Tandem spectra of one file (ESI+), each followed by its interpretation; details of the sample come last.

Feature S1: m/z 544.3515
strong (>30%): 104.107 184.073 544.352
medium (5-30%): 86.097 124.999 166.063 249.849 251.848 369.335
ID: Tentative composition C27H56KNO5P+. Another ion of the same compound would help confirm this. RT 12.6 min.
Assigned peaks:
86.097: C5H12N+
104.107: C5H14NO+
544.352: C27H56KNO5P+ (precursor)

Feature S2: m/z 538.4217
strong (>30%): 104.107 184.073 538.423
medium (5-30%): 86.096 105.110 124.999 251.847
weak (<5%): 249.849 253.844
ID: Likely formula C28H60NO6P ([M+H]+, ion C28H61NO6P+). Class: Glycerophospholipids. RT 13.8 min.
Assigned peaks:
86.096: C5H12N+
104.107: C5H14NO+
124.999: C2H6O4P+
184.073: C5H15NO4P+
538.423: C28H61NO6P+ (precursor)

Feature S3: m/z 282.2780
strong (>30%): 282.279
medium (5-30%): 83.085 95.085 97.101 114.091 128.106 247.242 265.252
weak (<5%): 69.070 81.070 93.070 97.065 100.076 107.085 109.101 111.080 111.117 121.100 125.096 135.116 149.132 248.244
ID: Tentatively the lipid FA 18:1 amide (C18H35NO, [M+H]+). RT 14.0 min.
Assigned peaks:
69.070: C5H9+
81.070: C6H9+
83.085: C6H11+
93.070: C7H9+
95.085: C7H11+
97.065: C6H9O+
97.101: C7H13+
100.076: C5H10NO+
107.085: C8H11+
109.101: C8H13+
111.080: C7H11O+
111.117: C8H15+
114.091: C6H12NO+
121.100: C9H13+
125.096: C8H13O+
128.106: C7H14NO+
135.116: C10H15+
149.132: C11H17+
247.242: C18H31+ (H2O + NH3 lost)
265.252: C18H33O+ (NH3 lost)
282.279: C18H36NO+ (precursor)

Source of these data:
Source: Agelas (sponge)
Preparation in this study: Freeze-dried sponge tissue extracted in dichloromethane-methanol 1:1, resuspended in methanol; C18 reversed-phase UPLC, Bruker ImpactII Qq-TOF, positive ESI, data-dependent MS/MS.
This injection: method: C18 reversed phase, positive ESI, Bruker ImpactII Qq-TOF; setting: Solomon Islands; extract: dichloromethane-methanol (1:1); material: frozen sponge tissue
Title: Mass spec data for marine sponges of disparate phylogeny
Tags: Marine sponge, Natural products
